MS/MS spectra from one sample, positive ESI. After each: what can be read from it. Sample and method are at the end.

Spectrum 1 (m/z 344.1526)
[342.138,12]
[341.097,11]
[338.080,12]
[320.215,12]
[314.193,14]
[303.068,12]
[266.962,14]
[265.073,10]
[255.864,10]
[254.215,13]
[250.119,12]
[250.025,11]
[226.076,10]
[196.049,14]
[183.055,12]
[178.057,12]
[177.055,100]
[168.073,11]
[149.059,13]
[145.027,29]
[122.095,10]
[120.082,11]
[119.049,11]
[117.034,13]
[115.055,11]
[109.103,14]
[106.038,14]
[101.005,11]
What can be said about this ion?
Ion C19H22NO5+, likely [M+H]+ of C19H21NO5; structure open. Estimated probability 0.85. Retention 309 s.
Possible structures for C19H21NO5 [M+H]+ (probability): COc1cc(C=CC(=O)NCCc2ccc(O)c(CO)c2)ccc1O: 4%; COc1ccc(C=CC(=O)NCCc2ccc(O)c(OC)c2)cc1O: 4%; n-feruloyl-3-methoxytyramine, COc1cc(C=CC(=O)NCCc2ccc(O)c(OC)c2)ccc1O: 4%; COc1cc(C=CC(=O)NCC(OC)c2ccc(O)cc2)ccc1O: 3%; none of these: 85%
Peaks: 115.055 C9H7+; 117.034 C8H5O+; 119.049 C8H7O+; 120.082 C8H10N+; 122.095 C8H12N+; 145.027 C9H5O2+; 149.059 C9H9O2+; 177.055 C10H9O3+

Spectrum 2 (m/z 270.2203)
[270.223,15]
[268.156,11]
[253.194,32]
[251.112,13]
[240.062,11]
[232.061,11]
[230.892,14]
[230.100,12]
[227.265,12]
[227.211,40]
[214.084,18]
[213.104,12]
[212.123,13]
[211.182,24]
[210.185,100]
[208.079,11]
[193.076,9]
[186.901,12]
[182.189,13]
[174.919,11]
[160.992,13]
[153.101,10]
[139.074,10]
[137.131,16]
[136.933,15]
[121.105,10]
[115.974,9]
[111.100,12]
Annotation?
Tentative composition C14H28N3O2+. A better scan would help confirm this. Retention 306 s.

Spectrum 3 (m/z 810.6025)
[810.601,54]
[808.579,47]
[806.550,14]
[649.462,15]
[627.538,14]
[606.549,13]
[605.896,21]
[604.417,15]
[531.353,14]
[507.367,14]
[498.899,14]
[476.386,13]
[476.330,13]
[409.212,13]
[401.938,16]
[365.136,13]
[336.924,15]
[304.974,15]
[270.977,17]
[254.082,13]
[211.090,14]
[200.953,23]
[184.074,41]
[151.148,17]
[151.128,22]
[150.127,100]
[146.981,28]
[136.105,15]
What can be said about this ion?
Ion C46H85NO8P+, likely [M+H]+ of C46H84NO8P; structure open. Retention 837 s.

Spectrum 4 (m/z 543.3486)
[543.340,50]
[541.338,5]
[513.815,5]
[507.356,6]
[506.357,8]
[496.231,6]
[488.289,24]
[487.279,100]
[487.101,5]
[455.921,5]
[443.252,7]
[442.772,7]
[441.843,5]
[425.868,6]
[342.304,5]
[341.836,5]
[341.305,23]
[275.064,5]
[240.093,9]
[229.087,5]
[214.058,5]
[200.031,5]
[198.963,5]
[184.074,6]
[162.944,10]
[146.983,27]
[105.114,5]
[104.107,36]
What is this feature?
Precursor loses C4H8 to 487.279. Small ions: 105.114 C3H13N4+, 104.107 C5H14NO+. No confident formula. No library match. Retention 609 s.

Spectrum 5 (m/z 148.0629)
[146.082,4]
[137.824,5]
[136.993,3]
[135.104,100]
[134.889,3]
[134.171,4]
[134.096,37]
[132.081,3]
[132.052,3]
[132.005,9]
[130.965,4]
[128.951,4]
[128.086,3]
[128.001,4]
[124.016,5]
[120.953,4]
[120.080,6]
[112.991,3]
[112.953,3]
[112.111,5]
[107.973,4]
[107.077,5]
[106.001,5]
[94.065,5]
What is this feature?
Tentative composition C5H10NO4+. A better scan would help confirm this. Much of the strong signal is not assigned to this ion. Retention 20 s.

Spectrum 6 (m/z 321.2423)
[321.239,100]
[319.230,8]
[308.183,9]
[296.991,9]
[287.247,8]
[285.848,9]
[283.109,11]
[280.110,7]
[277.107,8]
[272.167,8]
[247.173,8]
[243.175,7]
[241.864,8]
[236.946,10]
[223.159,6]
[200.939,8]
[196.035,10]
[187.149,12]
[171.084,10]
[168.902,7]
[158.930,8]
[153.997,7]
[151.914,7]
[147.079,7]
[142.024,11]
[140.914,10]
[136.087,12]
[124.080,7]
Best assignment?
Tentative composition C20H33O3+. A better scan would help confirm this. Retention 638 s.

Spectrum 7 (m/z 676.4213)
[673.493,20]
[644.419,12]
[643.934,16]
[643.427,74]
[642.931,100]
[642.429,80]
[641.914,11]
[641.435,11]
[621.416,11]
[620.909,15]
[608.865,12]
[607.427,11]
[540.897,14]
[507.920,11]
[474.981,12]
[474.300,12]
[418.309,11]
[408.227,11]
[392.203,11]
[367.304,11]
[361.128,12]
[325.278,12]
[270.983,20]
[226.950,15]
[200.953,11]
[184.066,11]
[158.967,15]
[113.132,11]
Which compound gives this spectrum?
Precursor loses H2S to 642.429. Small ions: 113.132 C8H17+. No confident formula. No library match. Retention 779 s.

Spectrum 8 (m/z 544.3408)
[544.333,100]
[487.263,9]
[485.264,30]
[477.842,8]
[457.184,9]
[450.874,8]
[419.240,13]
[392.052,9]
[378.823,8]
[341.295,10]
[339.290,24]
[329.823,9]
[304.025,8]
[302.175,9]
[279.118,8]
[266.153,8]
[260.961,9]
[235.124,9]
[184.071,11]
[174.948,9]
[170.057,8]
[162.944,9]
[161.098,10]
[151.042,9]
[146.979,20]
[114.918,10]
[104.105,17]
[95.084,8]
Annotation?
Tentative composition C26H52NNaO7P+. Another ion of the same compound would help confirm this. Retention 563 s.

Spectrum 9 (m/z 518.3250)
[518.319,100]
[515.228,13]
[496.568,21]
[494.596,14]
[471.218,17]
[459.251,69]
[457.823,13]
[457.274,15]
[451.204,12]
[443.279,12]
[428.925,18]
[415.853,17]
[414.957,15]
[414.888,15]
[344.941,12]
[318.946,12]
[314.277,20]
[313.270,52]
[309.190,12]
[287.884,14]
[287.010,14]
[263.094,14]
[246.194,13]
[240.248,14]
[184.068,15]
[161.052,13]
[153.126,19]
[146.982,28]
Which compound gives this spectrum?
Tentatively the lipid LPC 16:0 (C24H50NO7P, [M+Na]+). Retention 538 s.

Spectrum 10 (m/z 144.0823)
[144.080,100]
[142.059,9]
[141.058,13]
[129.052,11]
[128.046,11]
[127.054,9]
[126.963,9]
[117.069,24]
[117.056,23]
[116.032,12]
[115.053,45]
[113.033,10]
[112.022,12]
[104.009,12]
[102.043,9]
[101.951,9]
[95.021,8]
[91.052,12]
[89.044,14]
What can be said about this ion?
Tentative composition C10H10N+. Retention 96 s.

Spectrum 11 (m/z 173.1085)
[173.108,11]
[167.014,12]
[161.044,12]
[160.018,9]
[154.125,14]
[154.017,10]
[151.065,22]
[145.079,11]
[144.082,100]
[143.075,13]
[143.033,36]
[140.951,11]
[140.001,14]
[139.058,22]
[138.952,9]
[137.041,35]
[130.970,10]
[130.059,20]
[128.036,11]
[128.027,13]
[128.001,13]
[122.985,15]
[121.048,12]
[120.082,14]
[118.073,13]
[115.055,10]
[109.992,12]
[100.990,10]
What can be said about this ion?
Tentative composition C11H13N2+. Much of the strong signal is not assigned to this ion. Retention 161 s.

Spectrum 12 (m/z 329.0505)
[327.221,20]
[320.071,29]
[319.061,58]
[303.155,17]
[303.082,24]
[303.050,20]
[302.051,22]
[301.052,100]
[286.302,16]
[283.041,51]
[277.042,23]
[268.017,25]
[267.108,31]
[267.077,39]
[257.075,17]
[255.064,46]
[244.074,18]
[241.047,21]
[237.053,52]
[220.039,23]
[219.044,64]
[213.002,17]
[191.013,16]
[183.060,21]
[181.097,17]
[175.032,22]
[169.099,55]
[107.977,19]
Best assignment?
Precursor loses CO to 301.052, CH2O2 to 283.041. No confident formula. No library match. Retention 44 s.

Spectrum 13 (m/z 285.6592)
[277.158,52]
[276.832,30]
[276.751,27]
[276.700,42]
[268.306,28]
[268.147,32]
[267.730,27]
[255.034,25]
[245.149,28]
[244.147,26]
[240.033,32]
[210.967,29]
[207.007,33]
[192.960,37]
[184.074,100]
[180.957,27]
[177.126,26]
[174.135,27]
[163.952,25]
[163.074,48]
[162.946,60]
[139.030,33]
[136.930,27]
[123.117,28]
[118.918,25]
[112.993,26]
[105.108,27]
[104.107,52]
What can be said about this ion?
No confident formula. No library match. Retention 548 s.

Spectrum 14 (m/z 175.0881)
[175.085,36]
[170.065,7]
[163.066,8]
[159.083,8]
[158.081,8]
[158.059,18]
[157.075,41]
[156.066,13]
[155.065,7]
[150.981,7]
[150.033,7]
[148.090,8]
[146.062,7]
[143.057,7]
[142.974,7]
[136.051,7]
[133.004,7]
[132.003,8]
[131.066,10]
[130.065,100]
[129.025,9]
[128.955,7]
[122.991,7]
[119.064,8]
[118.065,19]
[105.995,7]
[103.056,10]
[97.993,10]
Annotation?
Ion C10H11N2O+, likely [M+H]+ of C10H10N2O; structure open. Estimated probability 0.84. Retention 65 s.
Peaks: 103.056 C8H7+ (C2H4N2O lost); 118.065 C8H8N+ (C2H3NO lost); 130.065 C9H8N+ (CH3NO lost); 157.075 C10H9N2+ (H2O lost); 158.059 C10H8NO+ (NH3 lost); 175.085 C10H11N2O+ (precursor)

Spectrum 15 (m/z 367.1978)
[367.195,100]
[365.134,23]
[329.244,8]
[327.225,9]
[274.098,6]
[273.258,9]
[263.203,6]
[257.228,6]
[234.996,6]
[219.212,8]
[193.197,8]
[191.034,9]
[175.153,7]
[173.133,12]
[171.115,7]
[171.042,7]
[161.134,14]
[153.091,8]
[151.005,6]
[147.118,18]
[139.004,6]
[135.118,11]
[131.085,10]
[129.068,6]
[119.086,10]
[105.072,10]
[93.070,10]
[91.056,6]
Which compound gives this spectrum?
Small ions: 135.118 C10H15+, 93.070 C7H9+. No confident formula. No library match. Retention 697 s.

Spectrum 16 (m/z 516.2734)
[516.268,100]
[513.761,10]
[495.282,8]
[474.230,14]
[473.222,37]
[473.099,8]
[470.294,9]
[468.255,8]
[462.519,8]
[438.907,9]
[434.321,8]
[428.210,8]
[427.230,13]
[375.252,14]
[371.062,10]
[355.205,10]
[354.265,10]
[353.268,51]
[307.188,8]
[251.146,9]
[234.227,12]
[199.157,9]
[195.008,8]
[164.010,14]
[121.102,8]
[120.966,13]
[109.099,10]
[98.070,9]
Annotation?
Tentative composition C23H44NNaO8P+. Another ion of the same compound would help confirm this. Estimated probability 0.68. Retention 553 s.
Peaks: 121.102 C9H13+; 375.252 C21H36NaO4+; 473.222 C21H39NaO8P+ (C2H5N lost); 516.268 C23H44NNaO8P+ (precursor)

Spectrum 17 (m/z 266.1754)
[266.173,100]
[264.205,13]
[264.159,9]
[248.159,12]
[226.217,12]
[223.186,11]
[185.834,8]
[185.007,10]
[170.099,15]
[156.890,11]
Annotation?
Tentative composition C13H25NNaO3+. Another ion of the same compound would help confirm this. Retention 737 s.

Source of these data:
Organism or sample type: Veillonella oral taxon 158
Mass spectrometer: maXis
Preparation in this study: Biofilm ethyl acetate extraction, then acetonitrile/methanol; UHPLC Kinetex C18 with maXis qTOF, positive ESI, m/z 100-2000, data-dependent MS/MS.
Sample metadata: material: biofilm extract
Data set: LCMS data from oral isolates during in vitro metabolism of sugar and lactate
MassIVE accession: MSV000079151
